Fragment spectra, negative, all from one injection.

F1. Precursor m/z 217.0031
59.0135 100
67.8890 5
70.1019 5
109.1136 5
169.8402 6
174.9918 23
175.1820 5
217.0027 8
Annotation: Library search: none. No confident formula. Mass differences fit C2H2O to 174.9918. tR 985 s. CE 35.

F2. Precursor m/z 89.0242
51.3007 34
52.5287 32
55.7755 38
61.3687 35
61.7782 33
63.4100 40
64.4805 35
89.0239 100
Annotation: Ion formula probably C3H5O3-. A better scan would help confirm this. Much of the strong signal is not assigned to this ion. tR 986 s. CE 35.

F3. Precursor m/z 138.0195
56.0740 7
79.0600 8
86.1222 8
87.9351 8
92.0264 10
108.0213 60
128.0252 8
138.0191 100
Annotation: Tentatively 4-Nitrophenol, O=[N+]([O-])c1ccc(O)cc1 (C6H5NO3, [M-H]-). tR 990 s. CE 35.

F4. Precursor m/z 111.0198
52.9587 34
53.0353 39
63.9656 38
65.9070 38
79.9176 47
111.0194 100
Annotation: Likely inorganic or metal-containing ion. tR 985 s. CE 35.

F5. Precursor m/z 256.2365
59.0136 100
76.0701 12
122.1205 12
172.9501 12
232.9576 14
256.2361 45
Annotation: Likely formula C16H32O2 ([M-H]-, ion C16H31O2-). What was isolated is the M+1 isotope of that ion. tR 989 s. CE 35.

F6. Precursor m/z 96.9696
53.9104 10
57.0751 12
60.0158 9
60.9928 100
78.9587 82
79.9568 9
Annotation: The ion is CH2ClO3-. A better scan would help confirm this. tR 983 s. CE 35.
Ranked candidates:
chloromethanetriol, OC(O)(O)Cl as [M-H]- 0.21
Carbonic acid, O=C(O)O as [M+Cl]- 0.09
other 0.70

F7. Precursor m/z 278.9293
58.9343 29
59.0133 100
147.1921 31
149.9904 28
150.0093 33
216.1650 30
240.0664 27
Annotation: Likely salt cluster ion: C4H6O8ClNaK-. A better scan would help confirm this. tR 984 s. CE 35.

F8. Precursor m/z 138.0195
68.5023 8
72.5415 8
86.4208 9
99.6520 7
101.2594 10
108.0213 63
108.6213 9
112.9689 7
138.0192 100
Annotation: Likely formula C6H5NO3 ([M-H]-, ion C6H4NO3-). tR 984 s. CE 35.

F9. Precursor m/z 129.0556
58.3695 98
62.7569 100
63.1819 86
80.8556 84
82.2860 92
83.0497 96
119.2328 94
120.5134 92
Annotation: The ion is C6H9O3-. A better scan would help confirm this. Much of the strong signal is not assigned to this ion. tR 987 s. CE 35.

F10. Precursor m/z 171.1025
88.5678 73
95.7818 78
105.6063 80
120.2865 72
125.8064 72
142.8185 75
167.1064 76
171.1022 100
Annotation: Ion formula probably C9H15O3-. A better scan would help confirm this. Much of the strong signal is not assigned to this ion. tR 982 s. CE 35.

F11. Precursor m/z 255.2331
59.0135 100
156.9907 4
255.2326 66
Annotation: Likely formula C16H32O2 ([M-H]-, ion C16H31O2-). tR 988 s. CE 35.
Ranked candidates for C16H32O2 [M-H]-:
Tetradecyl acetate, CCCCCCCCCCCCCCOC(C)=O 0.13
tetradecan-2-yl acetate, CCCCCCCCCCCCC(C)OC(C)=O 0.03
other 0.84

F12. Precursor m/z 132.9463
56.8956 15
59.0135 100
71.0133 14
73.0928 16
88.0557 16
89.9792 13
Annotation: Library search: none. No confident formula. tR 990 s. CE 35.

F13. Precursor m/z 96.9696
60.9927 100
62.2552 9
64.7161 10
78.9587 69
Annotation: Likely formula CH3ClO3 ([M-H]-, ion CH2ClO3-). A better scan would help confirm this. tR 988 s. CE 35.
Ranked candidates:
chloromethanetriol, OC(O)(O)Cl as [M-H]- 0.28
Carbonic acid, O=C(O)O as [M+Cl]- 0.13
other 0.59

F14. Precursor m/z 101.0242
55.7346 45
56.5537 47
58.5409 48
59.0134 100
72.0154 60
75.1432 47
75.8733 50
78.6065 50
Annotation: The ion is C4H5O3-. A better scan would help confirm this. Much of the strong signal is not assigned to this ion. tR 986 s. CE 35.

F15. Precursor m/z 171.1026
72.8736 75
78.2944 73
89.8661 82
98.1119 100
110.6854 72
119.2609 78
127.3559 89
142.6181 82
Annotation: Ion formula probably C9H15O3-. A better scan would help confirm this. Much of the strong signal is not assigned to this ion. tR 987 s. CE 35.

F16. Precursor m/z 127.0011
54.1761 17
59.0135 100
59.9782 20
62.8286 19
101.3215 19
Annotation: Ion formula probably C3H4NaO4-. This ion alone may not settle the call. tR 987 s. CE 35.

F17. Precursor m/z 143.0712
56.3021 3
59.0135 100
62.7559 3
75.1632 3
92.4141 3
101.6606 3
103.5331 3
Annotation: Likely formula C7H12O3 ([M-H]-, ion C7H11O3-). A better scan would help confirm this. The spectrum may be mixed. tR 987 s. CE 35.

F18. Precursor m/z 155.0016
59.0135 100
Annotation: Ion formula probably C3H7O5S-. This spectrum alone may not be enough to confirm it. tR 985 s. CE 35.
Ranked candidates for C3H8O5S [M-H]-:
LLQ, O=S(=O)(O)CC(O)CO 0.45
2,2-dihydroxypropane-1-sulfonic acid, CC(O)(O)CS(=O)(=O)O 0.03
other 0.52

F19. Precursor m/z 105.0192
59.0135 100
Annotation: The ion is C3H5O4-. A better scan would help confirm this. tR 987 s. CE 35.

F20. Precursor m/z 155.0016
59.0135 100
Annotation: Ion formula probably C3H7O5S-. This spectrum alone may not be enough to confirm it. tR 990 s. CE 35.
Ranked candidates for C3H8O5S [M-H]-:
LLQ, O=S(=O)(O)CC(O)CO 0.45
2,2-dihydroxypropane-1-sulfonic acid, CC(O)(O)CS(=O)(=O)O 0.03
other 0.52

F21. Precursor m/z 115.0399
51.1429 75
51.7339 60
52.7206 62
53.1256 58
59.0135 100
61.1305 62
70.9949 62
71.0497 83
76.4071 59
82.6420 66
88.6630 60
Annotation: Ion formula probably C5H7O3-. Much of the strong signal is not assigned to this ion. tR 983 s. CE 35.

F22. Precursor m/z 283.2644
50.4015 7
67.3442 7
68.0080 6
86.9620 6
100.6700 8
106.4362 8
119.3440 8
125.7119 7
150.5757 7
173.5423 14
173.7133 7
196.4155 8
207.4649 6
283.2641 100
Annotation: Ion formula probably C18H35O2-. A better scan would help confirm this. tR 985 s. CE 35.

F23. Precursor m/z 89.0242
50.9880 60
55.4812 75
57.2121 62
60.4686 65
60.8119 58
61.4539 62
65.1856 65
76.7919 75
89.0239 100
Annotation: The ion is C3H5O3-. A better scan would help confirm this. Much of the strong signal is not assigned to this ion. tR 991 s. CE 35.

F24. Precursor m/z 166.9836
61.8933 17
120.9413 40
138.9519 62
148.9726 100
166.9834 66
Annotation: Likely inorganic or metal-containing ion. A better scan would help confirm this. tR 990 s. CE 35.

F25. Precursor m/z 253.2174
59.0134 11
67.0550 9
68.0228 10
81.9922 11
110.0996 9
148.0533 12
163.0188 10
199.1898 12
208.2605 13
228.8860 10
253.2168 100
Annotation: Ion formula probably C16H29O2-. tR 985 s. CE 35.

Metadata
Source: Vibrio cholerae
Acquired on: Thermo Fusion Orbitrap
This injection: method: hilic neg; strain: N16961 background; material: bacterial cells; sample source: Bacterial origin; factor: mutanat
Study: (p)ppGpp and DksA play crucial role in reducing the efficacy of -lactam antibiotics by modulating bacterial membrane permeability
